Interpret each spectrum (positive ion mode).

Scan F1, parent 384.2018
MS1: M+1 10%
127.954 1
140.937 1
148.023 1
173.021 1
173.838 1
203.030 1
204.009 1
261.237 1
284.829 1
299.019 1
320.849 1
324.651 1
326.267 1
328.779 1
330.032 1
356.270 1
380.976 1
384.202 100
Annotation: Likely multiply charged ion. Another ion of the same compound would help confirm this. Estimated probability 0.90. Retention 257 s. CE 15.

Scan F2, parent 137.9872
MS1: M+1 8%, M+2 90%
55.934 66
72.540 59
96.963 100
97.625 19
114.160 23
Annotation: Likely inorganic or metal-containing ion. A better scan would help confirm this. Estimated probability 0.78. Retention 244 s. CE 15.

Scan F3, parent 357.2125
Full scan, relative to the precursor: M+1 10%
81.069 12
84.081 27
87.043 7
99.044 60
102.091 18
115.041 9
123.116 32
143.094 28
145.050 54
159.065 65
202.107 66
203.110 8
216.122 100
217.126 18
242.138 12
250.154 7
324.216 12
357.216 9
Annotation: Likely multiply charged ion. Another ion of the same compound would help confirm this. Estimated probability 0.90. Retention 184 s. CE 15.

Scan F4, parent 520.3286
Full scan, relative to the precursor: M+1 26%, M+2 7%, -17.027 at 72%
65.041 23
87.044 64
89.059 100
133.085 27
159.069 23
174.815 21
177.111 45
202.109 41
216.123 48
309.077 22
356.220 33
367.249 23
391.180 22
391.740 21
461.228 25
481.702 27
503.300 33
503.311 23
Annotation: Ion formula probably C22H50NO12+. Retention 164 s. CE 15.

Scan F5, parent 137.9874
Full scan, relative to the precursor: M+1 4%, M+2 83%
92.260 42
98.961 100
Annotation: Likely inorganic or metal-containing ion. A better scan would help confirm this. Estimated probability 0.78. Retention 209 s. CE 15.

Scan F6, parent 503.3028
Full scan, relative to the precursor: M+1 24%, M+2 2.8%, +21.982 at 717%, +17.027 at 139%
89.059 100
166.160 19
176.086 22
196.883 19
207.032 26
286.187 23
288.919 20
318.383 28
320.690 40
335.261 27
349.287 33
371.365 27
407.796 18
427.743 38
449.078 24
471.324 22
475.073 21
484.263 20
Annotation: Ion formula probably C22H47O12+. A better scan would help confirm this. Some main peaks are unassigned, so the spectrum may be mixed. Retention 165 s. CE 15.

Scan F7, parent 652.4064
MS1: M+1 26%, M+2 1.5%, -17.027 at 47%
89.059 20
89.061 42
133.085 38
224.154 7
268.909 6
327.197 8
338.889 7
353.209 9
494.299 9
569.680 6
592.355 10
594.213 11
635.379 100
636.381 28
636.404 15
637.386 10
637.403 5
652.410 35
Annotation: Ion formula probably C28H62NO15+. A better scan would help confirm this. Retention 206 s. CE 15.

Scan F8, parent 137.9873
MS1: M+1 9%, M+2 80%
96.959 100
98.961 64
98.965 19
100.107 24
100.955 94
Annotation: Likely inorganic or metal-containing ion. A better scan would help confirm this. Estimated probability 0.78. Retention 221 s. CE 15.

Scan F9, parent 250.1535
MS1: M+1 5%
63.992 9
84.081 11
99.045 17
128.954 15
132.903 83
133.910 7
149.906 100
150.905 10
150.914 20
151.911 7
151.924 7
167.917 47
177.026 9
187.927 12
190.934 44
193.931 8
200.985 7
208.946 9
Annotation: Likely multiply charged ion. Another ion of the same compound would help confirm this. Estimated probability 0.90. Retention 184 s. CE 15.

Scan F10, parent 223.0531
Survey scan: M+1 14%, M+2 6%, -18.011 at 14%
96.938 8
104.050 8 C7H6N+
131.059 23
133.076 61 C8H9N2+
134.078 11
136.021 8 C7H6NS+
139.990 8
149.903 6
149.909 7
163.033 94 C8H7N2S+
164.040 100 C8H8N2S+•
165.042 22
166.039 6
177.048 84 C9H9N2S+
178.049 14
178.054 8
205.042 19 C10H9N2OS+
223.052 21 C10H11N2O2S+ precursor
Annotation: Ion C10H11N2O2S+, likely [M+H]+ of C10H10N2O2S; structure open. Estimated probability 0.83. Retention 155 s. CE 15.
Possible structures for C10H10N2O2S [M+H]+ (probability): 2-[(4-methyl-1H-benzimidazol-2-yl)sulfanyl]acetic acid, Cc1cccc2[nH]c(SCC(=O)O)nc12 0.15; 2-[(6-methyl-1H-benzimidazol-2-yl)sulfanyl]acetic acid, Cc1ccc2nc(SCC(=O)O)[nH]c2c1 0.06; 2-(1H-benzimidazol-2-ylmethylsulfanyl)acetic acid, O=C(O)CSCc1nc2ccccc2[nH]1 0.04; something else 0.75

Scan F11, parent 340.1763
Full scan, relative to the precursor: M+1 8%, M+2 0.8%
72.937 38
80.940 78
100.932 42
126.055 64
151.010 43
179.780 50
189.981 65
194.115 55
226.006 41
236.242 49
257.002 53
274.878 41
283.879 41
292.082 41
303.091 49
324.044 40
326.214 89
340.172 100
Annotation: Likely multiply charged ion. Another ion of the same compound would help confirm this. Estimated probability 0.90. Retention 204 s. CE 15.

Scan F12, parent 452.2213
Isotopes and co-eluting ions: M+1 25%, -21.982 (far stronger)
81.070 9 C6H9+
84.081 18 C5H10N+
110.095 7 C7H12N+
123.118 18 C9H15+
124.119 5
156.891 3
159.063 5 C5H12NaO4+
166.155 7
166.159 24 C11H20N+
216.124 2
229.850 2
233.072 3
242.138 3
298.199 100 C14H29NNaO4+
299.205 32
340.845 2
452.222 15 C21H35NNaO8+ precursor
Annotation: Ion C21H35NNaO8+, likely [M+Na]+ of C21H35NO8; structure open. Estimated probability 0.74. Retention 197 s. CE 15.
Possible structures for C21H35NO8 [M+Na]+ (probability): COC(=O)CCC(=O)OCCN1C(C)(C)CC(OC(=O)CCC(=O)OC)CC1(C)C 0.52; something else 0.48

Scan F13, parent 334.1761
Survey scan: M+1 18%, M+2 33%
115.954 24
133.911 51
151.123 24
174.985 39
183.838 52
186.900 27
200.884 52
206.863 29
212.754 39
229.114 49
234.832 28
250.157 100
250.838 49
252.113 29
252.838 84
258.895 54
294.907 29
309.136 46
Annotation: No confident match or formula. Retention 191 s. CE 15.

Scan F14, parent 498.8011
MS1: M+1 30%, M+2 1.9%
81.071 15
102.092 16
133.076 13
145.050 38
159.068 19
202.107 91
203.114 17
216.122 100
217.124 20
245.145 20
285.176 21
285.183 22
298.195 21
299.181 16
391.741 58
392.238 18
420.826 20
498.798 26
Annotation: Not annotated. Retention 177 s. CE 15.

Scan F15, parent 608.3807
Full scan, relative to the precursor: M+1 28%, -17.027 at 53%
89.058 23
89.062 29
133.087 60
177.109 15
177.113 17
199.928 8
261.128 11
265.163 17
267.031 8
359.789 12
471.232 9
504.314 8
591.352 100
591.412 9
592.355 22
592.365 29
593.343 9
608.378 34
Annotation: Ion formula probably C26H58NO14+. Retention 188 s. CE 15.

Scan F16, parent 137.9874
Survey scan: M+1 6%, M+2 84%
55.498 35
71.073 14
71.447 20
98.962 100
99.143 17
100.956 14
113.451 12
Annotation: Likely inorganic or metal-containing ion. A better scan would help confirm this. Estimated probability 0.78. Retention 265 s. CE 15.

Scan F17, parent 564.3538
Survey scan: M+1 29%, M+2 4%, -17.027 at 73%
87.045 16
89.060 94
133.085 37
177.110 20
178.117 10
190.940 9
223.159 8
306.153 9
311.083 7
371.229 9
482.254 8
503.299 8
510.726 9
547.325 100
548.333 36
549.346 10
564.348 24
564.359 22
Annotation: Ion formula probably C24H54NO13+. Retention 174 s. CE 15.

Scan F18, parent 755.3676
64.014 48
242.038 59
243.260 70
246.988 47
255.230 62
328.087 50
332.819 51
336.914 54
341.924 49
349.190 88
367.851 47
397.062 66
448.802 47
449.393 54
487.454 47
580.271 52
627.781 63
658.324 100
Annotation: Likely multiply charged ion. Another ion of the same compound would help confirm this. Estimated probability 0.90. The spectrum may be mixed. Retention 264 s. CE 15.

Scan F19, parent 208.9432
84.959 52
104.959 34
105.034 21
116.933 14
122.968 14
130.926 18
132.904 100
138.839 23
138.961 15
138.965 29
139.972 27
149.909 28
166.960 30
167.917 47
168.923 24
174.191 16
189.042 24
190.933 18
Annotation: Likely inorganic or metal-containing ion. A better scan would help confirm this. Estimated probability 0.78. The spectrum may be mixed. Retention 242 s. CE 15.

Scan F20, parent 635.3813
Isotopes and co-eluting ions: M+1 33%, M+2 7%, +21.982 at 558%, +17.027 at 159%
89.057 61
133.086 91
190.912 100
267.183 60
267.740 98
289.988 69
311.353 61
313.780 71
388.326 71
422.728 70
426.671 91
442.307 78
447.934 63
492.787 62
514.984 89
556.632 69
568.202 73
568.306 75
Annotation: Ion formula probably C28H59O15+. A better scan would help confirm this. Some main peaks are unassigned, so the spectrum may be mixed. Retention 207 s. CE 15.

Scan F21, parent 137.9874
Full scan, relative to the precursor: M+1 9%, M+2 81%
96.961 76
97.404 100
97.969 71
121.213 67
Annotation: Likely inorganic or metal-containing ion. Estimated probability 0.80. Retention 237 s. CE 15.

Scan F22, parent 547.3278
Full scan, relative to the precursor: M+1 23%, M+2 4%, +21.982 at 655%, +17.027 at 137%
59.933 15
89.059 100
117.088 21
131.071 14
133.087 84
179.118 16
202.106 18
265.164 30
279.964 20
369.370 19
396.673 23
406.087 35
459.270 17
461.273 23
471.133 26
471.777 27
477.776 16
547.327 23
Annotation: Ion formula probably C24H51O13+. Some main peaks are unassigned, so the spectrum may be mixed. Retention 174 s. CE 15.

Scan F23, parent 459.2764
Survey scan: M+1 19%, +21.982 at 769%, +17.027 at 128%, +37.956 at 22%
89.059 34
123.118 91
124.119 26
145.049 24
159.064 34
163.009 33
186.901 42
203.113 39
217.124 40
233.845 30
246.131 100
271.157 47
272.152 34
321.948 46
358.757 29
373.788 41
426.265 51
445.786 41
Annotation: No annotation. Retention 154 s. CE 15.

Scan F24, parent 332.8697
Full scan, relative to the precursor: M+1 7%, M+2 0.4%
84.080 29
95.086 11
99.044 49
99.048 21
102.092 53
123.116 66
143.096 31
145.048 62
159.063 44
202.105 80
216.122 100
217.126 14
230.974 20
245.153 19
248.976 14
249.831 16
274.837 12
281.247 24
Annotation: Unassigned. Retention 176 s. CE 15.

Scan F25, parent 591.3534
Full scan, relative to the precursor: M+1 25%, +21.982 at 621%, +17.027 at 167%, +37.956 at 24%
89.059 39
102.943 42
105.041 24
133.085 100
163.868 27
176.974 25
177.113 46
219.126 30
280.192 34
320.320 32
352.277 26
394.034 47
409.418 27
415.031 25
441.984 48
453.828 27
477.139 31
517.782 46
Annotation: Ion formula probably C26H55O14+. A better scan would help confirm this. Some main peaks are unassigned, so the spectrum may be mixed. Retention 192 s. CE 15.

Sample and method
MS platform: Waters SYNAPT G2-S
